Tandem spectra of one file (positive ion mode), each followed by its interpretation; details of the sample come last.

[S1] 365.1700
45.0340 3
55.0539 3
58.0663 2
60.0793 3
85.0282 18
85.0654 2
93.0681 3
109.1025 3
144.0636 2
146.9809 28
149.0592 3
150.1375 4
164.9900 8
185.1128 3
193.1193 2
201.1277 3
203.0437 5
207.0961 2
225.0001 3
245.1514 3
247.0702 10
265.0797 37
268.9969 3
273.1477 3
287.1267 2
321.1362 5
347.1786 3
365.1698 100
Likely bis(2-butoxyethyl) 2-hydroxyethyl phosphate, CCCCOCCOP(=O)(OCCO)OCCOCCCC (C14H31O7P, [M+Na]+). Class: Organic phosphoric acids and derivatives. Confidence 0.73. tR 35.1 min.
Annotated peaks: 365.1698: precursor; 265.0797: C8H19NaO6P+ loss of C6H12O; 247.0702: C8H17NaO5P+ loss of C6H14O2; 203.0437: C6H13NaO4P+ loss of C8H18O3; 149.0592: C9H9O2+; 146.9809: C2H5NaO4P+; 85.0654: C5H9O+; 85.0282: C4H5O2+; 55.0539: C4H7+; 45.0340: C2H5O+
Candidates for C14H31O7P [M+Na]+, with the chance of each: 0.73 bis(2-butoxyethyl) 2-hydroxyethyl phosphate, CCCCOCCOP(=O)(OCCO)OCCOCCCC; 0.27 not listed

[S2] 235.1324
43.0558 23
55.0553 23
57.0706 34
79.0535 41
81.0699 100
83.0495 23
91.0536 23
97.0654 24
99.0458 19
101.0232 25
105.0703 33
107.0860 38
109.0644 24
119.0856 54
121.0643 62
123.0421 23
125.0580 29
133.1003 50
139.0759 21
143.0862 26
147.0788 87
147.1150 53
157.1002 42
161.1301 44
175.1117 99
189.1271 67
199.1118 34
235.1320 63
Likely formula C14H18O3 ([M+H]+, ion C14H19O3+). Confidence 0.74. tR 34.1 min.
Annotated peaks: 235.1320: precursor; 199.1118: C14H15O+ loss of 2 H2O; 189.1271: C13H17O+ loss of CH2O2; 175.1117: C12H15O+ loss of C2H4O2; 157.1002: C12H13+ loss of C2H6O3; 143.0862: C11H11+ loss of C3H8O3; 139.0759: C8H11O2+ loss of C6H8O; 133.1003: C10H13+ loss of C4H6O3; 121.0643: C8H9O+ loss of C6H10O2; 119.0856: C9H11+ loss of C5H8O3; 109.0644: C7H9O+ loss of C7H10O2; 107.0860: C8H11+ loss of C6H8O3; 105.0703: C8H9+ loss of C6H10O3; 101.0232: C4H5O3+ loss of C10H14; 97.0654: C6H9O+ loss of C8H10O2; 91.0536: C7H7+ loss of C7H12O3; 83.0495: C5H7O+ loss of C9H12O2; 81.0699: C6H9+ loss of C8H10O3; 79.0535: C6H7+ loss of C8H12O3; 57.0706: C4H9+ loss of C10H10O3
Candidates for C14H18O3 [M+H]+, with the chance of each: 0.17 CC1CCC2CC(=O)OC2C2(C)C(=O)C=CC12; 0.07 CC1=CCC23OC2(C)CCC2CC(=O)OC2C13; 0.76 not listed

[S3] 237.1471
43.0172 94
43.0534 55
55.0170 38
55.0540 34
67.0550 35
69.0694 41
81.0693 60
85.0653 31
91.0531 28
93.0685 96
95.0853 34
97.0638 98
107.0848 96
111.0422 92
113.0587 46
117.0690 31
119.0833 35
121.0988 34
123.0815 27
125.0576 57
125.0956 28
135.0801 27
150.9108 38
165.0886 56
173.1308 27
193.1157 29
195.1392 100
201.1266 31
Precursor loses 2 H2O to 201.1266, CH2O2 + H2O to 173.1308. Low-mass fragments fit 135.0801 C9H11O+, 117.0690 C9H9+, 107.0848 C8H11+, 95.0853 C7H11+, 85.0653 C5H9O+, 81.0693 C6H9+, 69.0694 C5H9+, 55.0540 C4H7+, 55.0170 C3H3O+, 43.0534 C3H7+, 43.0172 C2H3O+. Formula: undetermined. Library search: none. tR 34.4 min.

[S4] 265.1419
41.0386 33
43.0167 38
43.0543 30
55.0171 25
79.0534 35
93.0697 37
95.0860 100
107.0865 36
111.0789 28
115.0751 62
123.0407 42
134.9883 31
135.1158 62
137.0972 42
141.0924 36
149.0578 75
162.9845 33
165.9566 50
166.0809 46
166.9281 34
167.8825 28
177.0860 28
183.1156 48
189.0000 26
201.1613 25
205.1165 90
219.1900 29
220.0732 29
Low-mass fragments fit 135.1158 C10H15+, 115.0751 C6H11O2+, 95.0860 C7H11+, 93.0697 C7H9+, 79.0534 C6H7+, 55.0171 C3H3O+, 43.0543 C3H7+, 41.0386 C3H5+. Formula: undetermined. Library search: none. tR 35.9 min.

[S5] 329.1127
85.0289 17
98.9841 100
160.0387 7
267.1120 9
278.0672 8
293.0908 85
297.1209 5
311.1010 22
Precursor loses H2O to 311.1010, 2 H2O to 293.0908. Low-mass fragments fit 85.0289 C4H5O2+. Formula: undetermined. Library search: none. tR 35.7 min.

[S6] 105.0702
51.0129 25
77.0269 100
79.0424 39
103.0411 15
Best ion formula, uncertain: C8H9+. May be an in-source fragment. Some main peaks are unassigned, so the spectrum may be mixed. tR 34.5 min.

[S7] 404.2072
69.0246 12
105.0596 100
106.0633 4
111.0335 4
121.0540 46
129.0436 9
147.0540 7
Composition C22H30NO6+; not identified further. This scan alone may not settle the call. Some main peaks are unassigned, so the spectrum may be mixed. tR 34.6 min.

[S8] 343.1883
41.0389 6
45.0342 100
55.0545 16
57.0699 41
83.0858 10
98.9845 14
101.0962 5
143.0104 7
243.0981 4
Tentatively 2-butoxyethyl bis(2-ethoxyethyl) phosphate, CCCCOCCOP(=O)(OCCOCC)OCCOCC or a related isomer (C14H31O7P, [M+H]+). Class: Organic phosphoric acids and derivatives. Confidence 0.52. tR 35.1 min.
Annotated peaks: 243.0981: C8H20O6P+ loss of C6H12O; 143.0104: C2H8O5P+; 101.0962: C6H13O+; 98.9845: H4O4P+; 83.0858: C6H11+; 57.0699: C4H9+; 55.0545: C4H7+; 45.0342: C2H5O+; 41.0389: C3H5+
Candidates for C14H31O7P [M+H]+, with the chance of each: 0.30 bis(2-butoxyethyl) 2-hydroxyethyl phosphate, CCCCOCCOP(=O)(OCCO)OCCOCCCC; 0.11 CCCCOCCOCCOP(=O)(O)OCCOCCCC (in silico); 0.03 2-butoxyethyl bis(2-ethoxyethyl) phosphate, CCCCOCCOP(=O)(OCCOCC)OCCOCC; 0.56 not listed

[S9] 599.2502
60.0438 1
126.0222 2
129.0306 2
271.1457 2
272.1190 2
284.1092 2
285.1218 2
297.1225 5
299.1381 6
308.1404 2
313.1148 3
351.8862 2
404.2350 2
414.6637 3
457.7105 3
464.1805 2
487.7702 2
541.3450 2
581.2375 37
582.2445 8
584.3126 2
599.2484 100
Best ion formula, uncertain: C33H35N4O7+. Confidence 0.79. tR 34.9 min.
Annotated peaks: 599.2484: precursor; 582.2445: C33H34N4O6+•; 581.2375: C33H33N4O6+ loss of H2O; 464.1805: C25H26N3O6+ loss of C8H9NO; 404.2350: C30H30N+ loss of C3H5N3O7; 299.1381: C17H19N2O3+; 297.1225: C17H17N2O3+; 285.1218: C16H17N2O3+; 60.0438: C2H6NO+

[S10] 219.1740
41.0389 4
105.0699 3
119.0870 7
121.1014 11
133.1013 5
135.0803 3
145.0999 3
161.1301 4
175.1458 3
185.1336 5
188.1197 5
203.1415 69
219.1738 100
Best ion formula, uncertain: C15H23O+. This spectrum alone may not be enough to confirm it. tR 35.8 min.

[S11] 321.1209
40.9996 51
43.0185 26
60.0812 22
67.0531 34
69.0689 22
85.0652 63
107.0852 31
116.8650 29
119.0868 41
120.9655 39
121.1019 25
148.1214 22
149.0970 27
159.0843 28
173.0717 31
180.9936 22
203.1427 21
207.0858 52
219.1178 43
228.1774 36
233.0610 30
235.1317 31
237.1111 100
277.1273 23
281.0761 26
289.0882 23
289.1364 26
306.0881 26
Low-mass fragments fit 107.0852 C8H11+, 85.0652 C5H9O+, 60.0812 C3H10N+. Formula: undetermined. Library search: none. tR 34.8 min.

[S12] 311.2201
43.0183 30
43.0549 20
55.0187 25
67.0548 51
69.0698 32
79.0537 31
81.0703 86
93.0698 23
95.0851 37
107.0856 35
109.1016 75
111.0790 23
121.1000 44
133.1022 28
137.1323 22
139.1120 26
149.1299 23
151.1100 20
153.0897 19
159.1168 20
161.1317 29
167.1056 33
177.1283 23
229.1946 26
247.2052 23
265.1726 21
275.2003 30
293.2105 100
Composition C18H31O4+; not identified further. This scan alone may not settle the call. Confidence 0.96. tR 35.5 min.
Annotated peaks: 293.2105: C18H29O3+ loss of H2O; 275.2003: C18H27O2+ loss of 2 H2O; 247.2052: C17H27O+ loss of CH2O2 + H2O; 229.1946: C17H25+ loss of CH6O4; 167.1056: C10H15O2+ loss of C8H16O2; 161.1317: C12H17+ loss of C6H14O4; 159.1168: C12H15+ loss of C6H16O4; 153.0897: C9H13O2+ loss of C9H18O2; 139.1120: C9H15O+ loss of C9H16O3; 137.1323: C10H17+ loss of C8H14O4; 121.1000: C9H13+ loss of C9H18O4; 109.1016: C8H13+; 107.0856: C8H11+; 95.0851: C7H11+; 93.0698: C7H9+; 81.0703: C6H9+; 79.0537: C6H7+; 69.0698: C5H9+; 67.0548: C5H7+; 43.0549: C3H7+; 43.0183: C2H3O+

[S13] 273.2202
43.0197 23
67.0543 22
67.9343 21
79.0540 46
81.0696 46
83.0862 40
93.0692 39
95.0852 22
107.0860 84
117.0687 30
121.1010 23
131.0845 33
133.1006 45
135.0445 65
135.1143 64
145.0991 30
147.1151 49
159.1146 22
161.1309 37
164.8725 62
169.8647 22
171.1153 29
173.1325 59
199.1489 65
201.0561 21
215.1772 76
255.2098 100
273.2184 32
Composition C19H29O+; not identified further. tR 35.2 min.

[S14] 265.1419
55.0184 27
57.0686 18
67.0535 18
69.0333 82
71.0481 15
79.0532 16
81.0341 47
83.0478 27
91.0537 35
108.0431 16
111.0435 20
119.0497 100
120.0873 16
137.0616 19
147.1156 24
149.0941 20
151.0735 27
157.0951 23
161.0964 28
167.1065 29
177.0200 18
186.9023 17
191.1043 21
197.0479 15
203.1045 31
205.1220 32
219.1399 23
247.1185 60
Best ion formula, uncertain: C15H21O4+. This spectrum alone may not be enough to confirm it. Confidence 0.63. tR 34.8 min.
Annotated peaks: 205.1220: C13H17O2+ loss of C2H4O2; 167.1065: C10H15O2+ loss of C5H6O2; 161.0964: C11H13O+ loss of C4H8O3; 147.1156: C11H15+ loss of C4H6O4; 119.0497: C8H7O+ loss of C7H14O3; 111.0435: C6H7O2+ loss of C9H14O2; 91.0537: C7H7+ loss of C8H14O4; 81.0341: C5H5O+ loss of C10H16O3; 79.0532: C6H7+ loss of C9H14O4; 71.0481: C4H7O+ loss of C11H14O3; 69.0333: C4H5O+ loss of C11H16O3; 67.0535: C5H7+ loss of C10H14O4; 55.0184: C3H3O+

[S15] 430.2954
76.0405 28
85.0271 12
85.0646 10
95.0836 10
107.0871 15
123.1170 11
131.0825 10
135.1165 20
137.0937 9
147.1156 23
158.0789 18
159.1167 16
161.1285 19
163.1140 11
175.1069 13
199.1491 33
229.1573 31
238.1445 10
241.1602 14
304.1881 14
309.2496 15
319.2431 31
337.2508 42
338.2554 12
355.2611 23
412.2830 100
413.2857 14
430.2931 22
Composition C26H40NO4+; not identified further. tR 34.9 min.

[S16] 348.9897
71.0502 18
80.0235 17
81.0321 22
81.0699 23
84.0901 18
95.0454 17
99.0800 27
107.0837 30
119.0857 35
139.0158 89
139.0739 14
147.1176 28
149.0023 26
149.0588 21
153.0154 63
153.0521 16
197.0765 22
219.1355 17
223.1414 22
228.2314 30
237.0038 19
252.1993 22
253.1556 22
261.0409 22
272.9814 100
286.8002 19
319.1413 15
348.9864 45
Composition C9H18Cl3NaO4P+; not identified further. This scan alone may not settle the call. tR 35.4 min.

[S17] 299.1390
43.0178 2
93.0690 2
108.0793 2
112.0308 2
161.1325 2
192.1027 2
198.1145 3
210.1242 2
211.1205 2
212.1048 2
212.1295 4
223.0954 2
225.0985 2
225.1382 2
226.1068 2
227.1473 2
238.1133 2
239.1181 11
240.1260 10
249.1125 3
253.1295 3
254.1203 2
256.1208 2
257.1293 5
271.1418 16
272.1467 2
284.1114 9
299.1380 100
Best ion formula, uncertain: C17H19N2O3+. This scan alone may not settle the call. tR 35.5 min.

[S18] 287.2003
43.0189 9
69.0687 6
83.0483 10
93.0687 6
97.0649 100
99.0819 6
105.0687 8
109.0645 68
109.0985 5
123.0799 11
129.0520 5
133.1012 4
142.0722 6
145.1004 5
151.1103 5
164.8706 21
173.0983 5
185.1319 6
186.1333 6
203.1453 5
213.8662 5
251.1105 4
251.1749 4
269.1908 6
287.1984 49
Likely formula C19H26O2 ([M+H]+, ion C19H27O2+). Class: Steroids and steroid derivatives. Confidence 0.80. tR 35.0 min.
Annotated peaks: 287.1984: precursor; 185.1319: C14H17+ loss of C5H10O2; 145.1004: C11H13+ loss of C8H14O2; 133.1012: C10H13+ loss of C9H14O2; 123.0799: C8H11O+ loss of C11H16O; 109.0645: C7H9O+ loss of C12H18O; 105.0687: C8H9+ loss of C11H18O2; 97.0649: C6H9O+ loss of C13H18O; 83.0483: C5H7O+
Candidates for C19H26O2 [M+H]+, with the chance of each: 0.28 4-Androstene-3,17-dione, CC12CCC3C(CCC4=CC(=O)CCC43C)C1CCC2=O; 0.14 CC1C(=O)CCC2C1CC1C2CCC2=CC(=O)CCC21C; 0.05 CC12CCC(=O)C=C1CCC1C3CCCC(=O)C3CCC12; 0.53 not listed

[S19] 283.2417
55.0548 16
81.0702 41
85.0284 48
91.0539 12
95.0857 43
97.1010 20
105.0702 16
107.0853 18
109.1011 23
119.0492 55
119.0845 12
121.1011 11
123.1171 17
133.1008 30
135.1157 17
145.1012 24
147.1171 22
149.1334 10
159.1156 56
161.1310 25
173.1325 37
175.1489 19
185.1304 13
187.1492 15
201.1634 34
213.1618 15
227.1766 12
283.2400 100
Best ion formula, uncertain: C21H31+. This spectrum alone may not be enough to confirm it. Confidence 0.55. tR 35.9 min.
Annotated peaks: 283.2400: precursor; 201.1634: C15H21+ loss of C6H10; 173.1325: C13H17+ loss of C8H14; 159.1156: C12H15+ loss of C9H16; 147.1171: C11H15+ loss of C10H16; 145.1012: C11H13+ loss of C10H18; 135.1157: C10H15+ loss of C11H16; 133.1008: C10H13+ loss of C11H18; 123.1171: C9H15+ loss of C12H16; 121.1011: C9H13+ loss of C12H18; 119.0845: C9H11+ loss of C12H20; 109.1011: C8H13+ loss of C13H18; 107.0853: C8H11+ loss of C13H20; 105.0702: C8H9+ loss of C13H22; 97.1010: C7H13+ loss of C14H18; 95.0857: C7H11+ loss of C14H20; 91.0539: C7H7+ loss of C14H24; 81.0702: C6H9+; 55.0548: C4H7+

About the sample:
Species: Homo sapiens
Instrument: 6545 Q-TOF LC/MS
Study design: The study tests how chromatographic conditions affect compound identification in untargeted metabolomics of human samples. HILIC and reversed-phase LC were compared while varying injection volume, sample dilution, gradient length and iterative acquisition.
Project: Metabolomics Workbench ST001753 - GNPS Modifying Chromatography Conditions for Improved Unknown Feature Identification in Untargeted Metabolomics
